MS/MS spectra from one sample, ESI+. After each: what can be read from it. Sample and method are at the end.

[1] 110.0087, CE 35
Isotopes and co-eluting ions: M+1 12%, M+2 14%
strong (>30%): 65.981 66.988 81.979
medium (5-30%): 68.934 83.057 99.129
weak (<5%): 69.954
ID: Reads as inorganic or metal-containing ion. RT 292 s.

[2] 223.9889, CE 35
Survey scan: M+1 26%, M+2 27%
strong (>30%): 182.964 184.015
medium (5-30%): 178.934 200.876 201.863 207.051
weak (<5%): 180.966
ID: Reads as inorganic or metal-containing ion. RT 294 s.

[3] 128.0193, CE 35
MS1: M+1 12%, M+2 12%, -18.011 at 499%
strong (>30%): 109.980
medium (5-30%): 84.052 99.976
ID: Reads as inorganic or metal-containing ion. RT 292 s.

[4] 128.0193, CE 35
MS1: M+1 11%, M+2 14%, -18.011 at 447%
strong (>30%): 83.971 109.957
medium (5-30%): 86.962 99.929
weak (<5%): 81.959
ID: Reads as inorganic or metal-containing ion. RT 295 s.

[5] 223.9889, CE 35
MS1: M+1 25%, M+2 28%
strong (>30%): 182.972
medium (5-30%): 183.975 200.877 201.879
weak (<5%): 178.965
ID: Reads as inorganic or metal-containing ion. RT 291 s.

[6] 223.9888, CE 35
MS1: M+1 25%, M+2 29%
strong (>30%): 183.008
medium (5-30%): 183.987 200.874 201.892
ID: Reads as inorganic or metal-containing ion. This scan alone may not settle the call. RT 287 s.

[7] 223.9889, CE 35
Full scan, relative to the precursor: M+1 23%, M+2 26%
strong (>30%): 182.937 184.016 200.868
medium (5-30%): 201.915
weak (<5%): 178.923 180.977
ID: Reads as inorganic or metal-containing ion. RT 293 s.

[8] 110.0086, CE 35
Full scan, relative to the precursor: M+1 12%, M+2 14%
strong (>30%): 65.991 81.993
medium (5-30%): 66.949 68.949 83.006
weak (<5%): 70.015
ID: Reads as inorganic or metal-containing ion. This scan alone may not settle the call. RT 296 s.

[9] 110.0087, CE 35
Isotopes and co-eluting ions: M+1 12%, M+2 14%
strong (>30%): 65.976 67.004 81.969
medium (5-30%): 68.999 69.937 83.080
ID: Reads as inorganic or metal-containing ion. This scan alone may not settle the call. RT 298 s.

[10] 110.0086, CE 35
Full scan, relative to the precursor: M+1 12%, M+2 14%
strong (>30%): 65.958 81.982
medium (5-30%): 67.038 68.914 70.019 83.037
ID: Reads as inorganic or metal-containing ion. RT 291 s.

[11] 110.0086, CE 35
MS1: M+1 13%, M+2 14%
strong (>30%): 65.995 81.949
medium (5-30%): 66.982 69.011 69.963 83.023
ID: Reads as inorganic or metal-containing ion. This scan alone may not settle the call. RT 287 s.

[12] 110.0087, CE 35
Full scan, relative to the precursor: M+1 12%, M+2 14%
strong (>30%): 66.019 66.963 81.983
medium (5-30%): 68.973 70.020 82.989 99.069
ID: Reads as inorganic or metal-containing ion. This scan alone may not settle the call. RT 288 s.

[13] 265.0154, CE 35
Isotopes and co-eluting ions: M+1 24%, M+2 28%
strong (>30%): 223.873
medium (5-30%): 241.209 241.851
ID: Reads as inorganic or metal-containing ion. RT 291 s.

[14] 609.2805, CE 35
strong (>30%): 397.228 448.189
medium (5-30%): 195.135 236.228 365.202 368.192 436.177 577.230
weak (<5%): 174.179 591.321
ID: Tentatively Reserpine, COC(=O)C1C2CC3c4[nH]c5cc(OC)ccc5c4CCN3CC2CC(OC(=O)c2cc(OC)c(OC)c(OC)c2)C1OC (C33H40N2O9, [M+H]+). This scan alone may not settle the call. RT 298 s.
Ranked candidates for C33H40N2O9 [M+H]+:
  0.57 Reserpine, COC(=O)C1C2CC3c4[nH]c5cc(OC)ccc5c4CCN3CC2CC(OC(=O)c2cc(OC)c(OC)c(OC)c2)C1OC
  0.09 Methoserpidine, COC(=O)C1C2CC3c4[nH]c5ccc(OC)cc5c4CCN3CC2CC(OC(=O)c2cc(OC)c(OC)c(OC)c2)C1OC
  0.34 other
Peaks:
  448.189 = C30H26NO3+ loss of C3H15NO6
  436.177 = C25H26NO6+ loss of C8H15NO3
  397.228 = C27H29N2O+
  368.192 = C15H30NO9+
  365.202 = C26H25N2+
  195.135 = C7H19N2O4+

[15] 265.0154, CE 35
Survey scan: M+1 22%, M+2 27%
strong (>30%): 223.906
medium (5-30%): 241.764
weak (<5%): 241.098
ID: Reads as inorganic or metal-containing ion. RT 293 s.

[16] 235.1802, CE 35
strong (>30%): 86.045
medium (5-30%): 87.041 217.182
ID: Ion formula probably C14H23N2O+. Some main peaks are unassigned, so the spectrum may be mixed. RT 296 s.

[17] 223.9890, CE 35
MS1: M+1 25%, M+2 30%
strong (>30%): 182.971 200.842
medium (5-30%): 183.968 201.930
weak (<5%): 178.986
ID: Reads as inorganic or metal-containing ion. RT 290 s.

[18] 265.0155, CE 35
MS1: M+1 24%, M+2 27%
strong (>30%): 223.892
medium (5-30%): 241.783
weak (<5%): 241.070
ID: Reads as inorganic or metal-containing ion. RT 288 s.

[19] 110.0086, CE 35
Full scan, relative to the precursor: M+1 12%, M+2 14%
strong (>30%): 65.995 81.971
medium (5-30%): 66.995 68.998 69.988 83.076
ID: Reads as inorganic or metal-containing ion. This scan alone may not settle the call. RT 294 s.

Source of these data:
Source given for the study: Cucurbita maxima
MS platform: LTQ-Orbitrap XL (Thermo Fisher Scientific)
Run details: organism: Cucurbita maxima; isolate: KDRI2022_SE67_CM0001; treatment: raw
Study: LC-MS analysis of boiled squash
Accession: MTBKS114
